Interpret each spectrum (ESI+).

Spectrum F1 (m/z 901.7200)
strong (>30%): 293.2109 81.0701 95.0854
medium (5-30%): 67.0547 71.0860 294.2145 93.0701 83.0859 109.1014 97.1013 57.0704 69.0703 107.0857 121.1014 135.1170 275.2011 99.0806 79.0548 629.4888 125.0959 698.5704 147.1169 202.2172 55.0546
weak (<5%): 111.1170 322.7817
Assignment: Best ion formula, uncertain: C57H98NaO6+. RT = 10.3 min.
Peak formulas, by exact mass: 55.0546 C4H7+; 57.0704 C4H9+; 67.0547 C5H7+; 69.0703 C5H9+; 71.0860 C5H11+; 79.0548 C6H7+; 81.0701 C6H9+; 83.0859 C6H11+; 93.0701 C7H9+; 95.0854 C7H11+; 97.1013 C7H13+; 99.0806 C6H11O+; 107.0857 C8H11+; 109.1014 C8H13+; 111.1170 C8H15+; 121.1014 C9H13+; 125.0959 C8H13O+; 135.1170 C10H15+; 147.1169 C11H15+; 275.2011 C18H27O2+; 293.2109 C18H29O3+; 629.4888 C41H66NaO3+

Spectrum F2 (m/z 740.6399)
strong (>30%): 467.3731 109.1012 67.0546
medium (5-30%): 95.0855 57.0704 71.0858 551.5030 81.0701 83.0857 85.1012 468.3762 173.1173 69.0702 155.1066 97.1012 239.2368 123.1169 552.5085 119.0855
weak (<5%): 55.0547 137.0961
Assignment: Best ion formula, uncertain: C44H86NO7+. RT = 10.5 min.
Peak formulas, by exact mass: 57.0704 C4H9+; 67.0546 C5H7+; 69.0702 C5H9+; 71.0858 C5H11+; 81.0701 C6H9+; 83.0857 C6H11+; 85.1012 C6H13+; 95.0855 C7H11+; 97.1012 C7H13+; 109.1012 C8H13+; 119.0855 C9H11+; 123.1169 C9H15+; 155.1066 C9H15O2+; 173.1173 C9H17O3+; 239.2368 C16H31O+; 467.3731 C28H51O5+; 551.5030 C35H67O4+ (loss of C9H19NO3)

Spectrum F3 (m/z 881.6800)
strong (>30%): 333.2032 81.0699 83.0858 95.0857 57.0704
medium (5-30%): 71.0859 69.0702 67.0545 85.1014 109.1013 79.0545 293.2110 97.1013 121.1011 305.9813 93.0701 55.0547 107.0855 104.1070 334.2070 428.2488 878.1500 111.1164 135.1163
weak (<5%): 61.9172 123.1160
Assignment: By mass alone: 135.1163 C10H15+, 121.1011 C9H13+, 111.1164 C8H15+, 109.1013 C8H13+, 107.0855 C8H11+, 104.1070 C5H14NO+, 97.1013 C7H13+, 95.0857 C7H11+, 93.0701 C7H9+, 85.1014 C6H13+, 83.0858 C6H11+, 81.0699 C6H9+, 79.0545 C6H7+, 71.0859 C5H11+, 69.0702 C5H9+, 67.0545 C5H7+, 57.0704 C4H9+, 55.0547 C4H7+. Formula: undetermined. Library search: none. RT = 11.4 min

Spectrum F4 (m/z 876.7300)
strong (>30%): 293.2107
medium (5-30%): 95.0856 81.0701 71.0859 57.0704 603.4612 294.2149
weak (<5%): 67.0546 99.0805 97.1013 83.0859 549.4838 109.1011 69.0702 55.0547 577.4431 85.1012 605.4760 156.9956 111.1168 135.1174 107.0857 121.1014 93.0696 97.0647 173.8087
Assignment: Best ion formula, uncertain: C53H98NO8+. RT = 11.4 min.
Peak formulas, by exact mass: 57.0704 C4H9+; 67.0546 C5H7+; 71.0859 C5H11+; 81.0701 C6H9+; 83.0859 C6H11+; 95.0856 C7H11+; 97.1013 C7H13+; 99.0805 C6H11O+; 109.1011 C8H13+; 293.2107 C18H29O3+; 603.4612 C37H63O6+

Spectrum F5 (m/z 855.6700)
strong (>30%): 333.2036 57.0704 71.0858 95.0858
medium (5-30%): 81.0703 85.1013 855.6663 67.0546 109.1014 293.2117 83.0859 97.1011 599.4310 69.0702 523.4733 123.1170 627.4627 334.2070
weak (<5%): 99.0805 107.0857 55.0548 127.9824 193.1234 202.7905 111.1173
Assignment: By mass alone: 123.1170 C9H15+, 109.1014 C8H13+, 97.1011 C7H13+, 95.0858 C7H11+, 85.1013 C6H13+, 83.0859 C6H11+, 81.0703 C6H9+, 71.0858 C5H11+, 69.0702 C5H9+, 67.0546 C5H7+, 57.0704 C4H9+. Formula: undetermined. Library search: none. RT = 11.5 min

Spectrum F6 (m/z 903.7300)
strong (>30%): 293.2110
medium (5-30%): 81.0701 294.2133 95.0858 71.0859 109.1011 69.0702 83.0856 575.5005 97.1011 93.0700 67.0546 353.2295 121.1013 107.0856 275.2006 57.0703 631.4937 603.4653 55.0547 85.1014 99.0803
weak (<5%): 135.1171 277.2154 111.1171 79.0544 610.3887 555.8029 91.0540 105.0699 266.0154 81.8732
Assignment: By mass alone: 121.1013 C9H13+, 109.1011 C8H13+, 107.0856 C8H11+, 97.1011 C7H13+, 95.0858 C7H11+, 93.0700 C7H9+, 85.1014 C6H13+, 83.0856 C6H11+, 81.0701 C6H9+, 71.0859 C5H11+, 69.0702 C5H9+, 67.0546 C5H7+, 57.0703 C4H9+, 55.0547 C4H7+. Formula: undetermined. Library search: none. RT = 11.5 min

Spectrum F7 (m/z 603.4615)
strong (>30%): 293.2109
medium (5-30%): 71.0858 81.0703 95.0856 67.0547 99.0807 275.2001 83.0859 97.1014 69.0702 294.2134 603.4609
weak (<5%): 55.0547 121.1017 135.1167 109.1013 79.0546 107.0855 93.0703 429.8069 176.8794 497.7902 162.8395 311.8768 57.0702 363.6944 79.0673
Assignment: Formula candidates: C37H63O6+, score 0.86. The first would be C37H62O6 as [M+H]+. If C37H63O6+: fragment formulas: 293.2109 C18H29O3+, 275.2001 C18H27O2+, 135.1167 C10H15+, 121.1017 C9H13+, 99.0807 C6H11O+, 97.1014 C7H13+, 95.0856 C7H11+, 83.0859 C6H11+, 81.0703 C6H9+, 71.0858 C5H11+, 69.0702 C5H9+, 67.0547 C5H7+, 55.0547 C4H7+. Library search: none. RT = 11.5 min

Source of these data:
Source: Mus musculus
MS platform: Q Exactive
Preparation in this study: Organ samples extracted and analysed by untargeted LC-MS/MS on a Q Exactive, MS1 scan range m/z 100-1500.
Sex: female
Dataset: ABX 3D Mouse Plates 22-28
Keywords: 3DMouse
